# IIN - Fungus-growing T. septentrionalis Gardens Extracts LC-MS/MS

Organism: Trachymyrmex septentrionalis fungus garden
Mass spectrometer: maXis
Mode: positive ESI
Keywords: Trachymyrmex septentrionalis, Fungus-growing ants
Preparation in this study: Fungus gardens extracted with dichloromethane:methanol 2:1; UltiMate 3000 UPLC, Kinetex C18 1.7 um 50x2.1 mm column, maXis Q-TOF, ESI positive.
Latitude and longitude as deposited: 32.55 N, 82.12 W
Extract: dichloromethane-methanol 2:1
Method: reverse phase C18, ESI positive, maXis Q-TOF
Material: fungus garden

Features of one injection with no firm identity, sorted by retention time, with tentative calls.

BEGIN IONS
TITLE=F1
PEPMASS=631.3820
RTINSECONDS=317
469.3309 999 C30H45O4+ (C6H10O5 lost)
470.3344 288
423.3305 121 C22H47O7+
189.1659 60
452.3165 40
451.3224 35
235.1641 32
424.3352 29
317.2082 27
175.1480 27
END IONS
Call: Tentative composition C36H55O9+. A better scan would help confirm this. Estimated probability 0.80.

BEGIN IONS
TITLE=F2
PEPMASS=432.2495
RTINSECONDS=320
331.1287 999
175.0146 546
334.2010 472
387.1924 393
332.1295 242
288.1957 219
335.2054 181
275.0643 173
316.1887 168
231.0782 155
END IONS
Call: Precursor loses C2H7N to 387.1924. Ranked ion formulas (unconfirmed): C23H34N3O5+, score 0.11.

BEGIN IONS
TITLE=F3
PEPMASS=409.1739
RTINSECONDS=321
409.1730 999 precursor
119.0465 269 C6H8NaO+
291.0749 197 C15H12N2NaO3+ (C6H14O2 lost)
133.0772 172 C8H9N2+
407.2905 171
353.1675 169
197.1264 166 C8H18N2NaO2+
312.1588 162
207.0365 149 C7H8N2NaO4+
279.2157 148
END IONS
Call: Tentative composition C21H26N2NaO5+. This ion alone may not settle the call. Estimated probability 0.73.

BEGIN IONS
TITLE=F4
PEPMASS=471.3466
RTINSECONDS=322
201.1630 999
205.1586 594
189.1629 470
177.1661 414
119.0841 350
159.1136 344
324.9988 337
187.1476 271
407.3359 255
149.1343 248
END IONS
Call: Composition C30H47O4+; not identified further. Some main peaks are unassigned, so the spectrum may be mixed.

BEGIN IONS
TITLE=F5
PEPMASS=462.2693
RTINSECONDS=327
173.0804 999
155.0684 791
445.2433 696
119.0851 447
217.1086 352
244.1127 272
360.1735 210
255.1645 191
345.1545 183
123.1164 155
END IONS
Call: Precursor loses NH3 to 445.2433. Small ions: 123.1164 C9H15+.

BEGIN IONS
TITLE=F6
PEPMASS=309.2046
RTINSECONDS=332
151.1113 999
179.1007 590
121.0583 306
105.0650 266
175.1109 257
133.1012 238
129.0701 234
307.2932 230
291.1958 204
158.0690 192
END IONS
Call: Tentative composition C18H29O4+. Some main peaks are unassigned, so the spectrum may be mixed.

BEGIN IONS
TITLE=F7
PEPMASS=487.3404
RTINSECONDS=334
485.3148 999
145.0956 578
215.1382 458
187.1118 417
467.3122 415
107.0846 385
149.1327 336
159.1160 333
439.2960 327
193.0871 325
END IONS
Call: Tentative composition C30H47O5+. Some main peaks are unassigned, so the spectrum may be mixed.

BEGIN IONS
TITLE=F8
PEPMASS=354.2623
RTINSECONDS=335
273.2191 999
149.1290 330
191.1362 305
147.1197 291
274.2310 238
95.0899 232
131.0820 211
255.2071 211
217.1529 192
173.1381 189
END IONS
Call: Tentative composition C20H36NO4+. Some main peaks are unassigned, so the spectrum may be mixed.

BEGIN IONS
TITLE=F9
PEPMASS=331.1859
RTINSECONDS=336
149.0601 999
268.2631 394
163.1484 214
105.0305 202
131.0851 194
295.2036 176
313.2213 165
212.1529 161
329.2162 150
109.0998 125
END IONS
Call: Small ions: 163.1484 C12H19+.

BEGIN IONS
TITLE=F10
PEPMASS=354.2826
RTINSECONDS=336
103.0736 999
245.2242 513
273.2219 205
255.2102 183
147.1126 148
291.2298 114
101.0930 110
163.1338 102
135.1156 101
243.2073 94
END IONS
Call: Not annotated.

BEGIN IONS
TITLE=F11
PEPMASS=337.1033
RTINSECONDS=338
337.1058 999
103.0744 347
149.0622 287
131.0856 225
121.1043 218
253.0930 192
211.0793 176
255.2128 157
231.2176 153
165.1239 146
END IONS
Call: Composition C18H18NaO5+; not identified further. A better scan would help confirm this. Some main peaks are unassigned, so the spectrum may be mixed.

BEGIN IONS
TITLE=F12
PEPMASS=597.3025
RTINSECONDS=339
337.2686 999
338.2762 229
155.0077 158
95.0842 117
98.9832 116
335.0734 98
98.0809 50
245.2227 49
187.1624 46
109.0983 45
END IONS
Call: Tentative composition C27H50O12P+. A better scan would help confirm this.

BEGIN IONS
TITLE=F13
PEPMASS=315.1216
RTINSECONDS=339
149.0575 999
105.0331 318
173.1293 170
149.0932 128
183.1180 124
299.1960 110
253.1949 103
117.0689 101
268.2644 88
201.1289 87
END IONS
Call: Tentative composition C18H19O5+. Some main peaks are unassigned, so the spectrum may be mixed.

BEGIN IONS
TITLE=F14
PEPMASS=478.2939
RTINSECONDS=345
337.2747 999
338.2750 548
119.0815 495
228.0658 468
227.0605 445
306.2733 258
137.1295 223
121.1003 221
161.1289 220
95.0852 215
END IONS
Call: Tentative composition C23H45NO7P+.

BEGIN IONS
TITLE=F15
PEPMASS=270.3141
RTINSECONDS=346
270.3153 999 precursor
158.1900 438 C10H24N+ (C8H16 lost)
159.1911 70
198.9542 70
119.0829 55
117.0787 47
217.0903 43
147.9432 39
258.0631 39
144.1371 37
END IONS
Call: Tentative composition C18H40N+. Class: Organonitrogen compounds. Estimated probability 0.59.

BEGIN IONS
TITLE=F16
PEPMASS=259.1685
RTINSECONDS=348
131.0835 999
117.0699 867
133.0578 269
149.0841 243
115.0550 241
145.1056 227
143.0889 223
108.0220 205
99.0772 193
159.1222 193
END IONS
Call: Tentative composition C17H23O2+. A better scan would help confirm this. Some main peaks are unassigned, so the spectrum may be mixed.

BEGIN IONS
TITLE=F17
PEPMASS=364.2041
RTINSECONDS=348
364.2039 999 precursor
244.1104 139 C18H14N+ (C9H12 lost)
245.1193 98
230.0953 86 C17H12N+ (C10H14 lost)
246.1251 55
286.1567 47 C21H20N+ (C6H6 lost)
119.0849 36 C9H11+
232.1101 21 C17H14N+ (C10H12 lost)
217.0830 21
229.0955 19
END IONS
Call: C27H26N+; most likely C27H25N as [M+H]+. No structure assigned. Estimated probability 0.82.

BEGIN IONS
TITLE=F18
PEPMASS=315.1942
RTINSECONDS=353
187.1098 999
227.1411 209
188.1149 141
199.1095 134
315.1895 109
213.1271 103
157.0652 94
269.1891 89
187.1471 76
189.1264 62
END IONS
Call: Composition C20H27O3+; not identified further. Some main peaks are unassigned, so the spectrum may be mixed.

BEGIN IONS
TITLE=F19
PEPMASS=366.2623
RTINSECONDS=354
253.1931 999 C19H25+ (C2H11NO4 lost)
299.2000 440 C20H27O2+ (CH9NO2 lost)
147.1159 357 C11H15+
197.1301 268
159.1185 246
145.0993 222
271.2041 203 C19H27O+ (C2H9NO3 lost)
364.2006 197
205.1231 189 C13H17O2+ (C8H19NO2 lost)
171.1162 162 C13H15+ (C8H21NO4 lost)
END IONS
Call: C21H36NO4+; most likely C21H32O4 as [M+NH4]+. No structure assigned. Estimated probability 0.83.

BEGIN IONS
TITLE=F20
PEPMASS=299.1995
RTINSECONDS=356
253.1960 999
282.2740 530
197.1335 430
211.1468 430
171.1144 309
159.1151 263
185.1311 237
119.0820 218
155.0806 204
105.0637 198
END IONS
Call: Composition C20H27O2+; not identified further. Some main peaks are unassigned, so the spectrum may be mixed.

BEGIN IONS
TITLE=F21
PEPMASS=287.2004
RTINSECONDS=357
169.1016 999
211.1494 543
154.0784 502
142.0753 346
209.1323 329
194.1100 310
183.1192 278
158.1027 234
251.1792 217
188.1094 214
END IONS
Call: C19H27O2+; most likely C19H26O2 as [M+H]+. No structure assigned. Some main peaks are unassigned, so the spectrum may be mixed.

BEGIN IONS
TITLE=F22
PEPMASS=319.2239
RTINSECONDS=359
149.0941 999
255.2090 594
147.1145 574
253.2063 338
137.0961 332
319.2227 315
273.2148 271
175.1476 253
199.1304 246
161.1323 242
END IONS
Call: Composition C20H31O3+; not identified further. A better scan would help confirm this. Some main peaks are unassigned, so the spectrum may be mixed.

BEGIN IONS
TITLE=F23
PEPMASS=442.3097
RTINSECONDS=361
265.1600 999 C19H21O+ (C12H19N lost)
343.2076 541 C25H27O+ (C6H13N lost)
266.1637 216
344.2113 130
223.1181 28
187.1120 23
267.1659 21
183.1148 21
237.1622 21
195.1170 20
END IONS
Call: Tentative composition C31H40NO+. Estimated probability 0.54.

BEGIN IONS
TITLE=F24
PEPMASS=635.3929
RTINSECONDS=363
319.2251 999 C20H31O3+
163.0379 242 C9H7O3+
341.2061 159
320.2270 143
279.2315 138 C18H31O2+
319.0795 138 C16H15O7+
201.1647 112 C15H21+
147.0463 80
189.1631 77 C14H21+
187.1469 71 C14H19+
END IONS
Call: Tentative composition C39H55O7+. A better scan would help confirm this. Estimated probability 0.84.
Structure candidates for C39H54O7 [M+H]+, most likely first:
3-O-trans-p-coumaroyltormentic acid, CC1CCC2(C(=O)O)CCC3(C)C(=CCC4C5(C)CC(O)C(OC(=O)C=Cc6ccc(O)cc6)C(C)(C)C5CCC43C)C2C1(C)O 0.10
CC1(C)CCC2(C(=O)O)CCC3(C)C(=CCC4C5(C)CC(O)C(O)C(C)(COC(=O)C=Cc6ccc(O)cc6)C5CCC43C)C2C1 0.07
3-trans-p-Coumaroylrotundic acid, CC1CCC2(C(=O)O)CCC3(C)C(=CCC4C5(C)CCC(OC(=O)C=Cc6ccc(O)cc6)C(C)(CO)C5CCC43C)C2C1(C)O 0.07
3-O-Coumaroylasiatic acid, CC1CCC2(C(=O)O)CCC3(C)C(=CCC4C5(C)CC(O)C(OC(=O)C=Cc6ccc(O)cc6)C(C)(CO)C5CCC43C)C2C1C 0.04
CC1CCC2(C(=O)O)CCC3(C)C(=CCC4C5(C)CC(O)C(O)C(C)(COC(=O)C=Cc6ccc(O)cc6)C5CCC43C)C2C1C 0.04
other 0.68

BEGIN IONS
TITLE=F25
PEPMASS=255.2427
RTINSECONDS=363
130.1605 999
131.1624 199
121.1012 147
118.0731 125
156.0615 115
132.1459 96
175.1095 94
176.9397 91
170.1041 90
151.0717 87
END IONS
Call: Composition C15H31N2O+; not identified further. A better scan would help confirm this.

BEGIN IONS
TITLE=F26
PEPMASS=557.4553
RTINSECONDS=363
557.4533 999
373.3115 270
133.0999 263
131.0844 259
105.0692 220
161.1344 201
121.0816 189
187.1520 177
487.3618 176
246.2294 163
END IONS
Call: Tentative composition C36H61O4+.

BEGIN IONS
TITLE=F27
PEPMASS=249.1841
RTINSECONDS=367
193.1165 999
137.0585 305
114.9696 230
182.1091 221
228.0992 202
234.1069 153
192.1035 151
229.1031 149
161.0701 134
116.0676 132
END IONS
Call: Tentative composition C16H25O2+. A better scan would help confirm this. Some main peaks are unassigned, so the spectrum may be mixed.

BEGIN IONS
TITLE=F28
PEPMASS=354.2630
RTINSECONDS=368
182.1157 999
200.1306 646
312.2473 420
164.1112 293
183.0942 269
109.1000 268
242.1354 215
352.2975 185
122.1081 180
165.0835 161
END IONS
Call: C20H36NO4+; most likely C20H35NO4 as [M+H]+. No structure assigned. Some main peaks are unassigned, so the spectrum may be mixed.

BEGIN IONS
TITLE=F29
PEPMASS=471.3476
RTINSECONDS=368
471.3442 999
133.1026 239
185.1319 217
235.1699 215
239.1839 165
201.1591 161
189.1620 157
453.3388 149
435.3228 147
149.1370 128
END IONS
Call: Composition C30H47O4+; not identified further.

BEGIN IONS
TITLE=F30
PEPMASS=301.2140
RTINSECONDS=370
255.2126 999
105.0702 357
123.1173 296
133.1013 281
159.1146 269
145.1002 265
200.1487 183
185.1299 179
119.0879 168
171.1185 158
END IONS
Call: Tentative composition C20H29O2+.
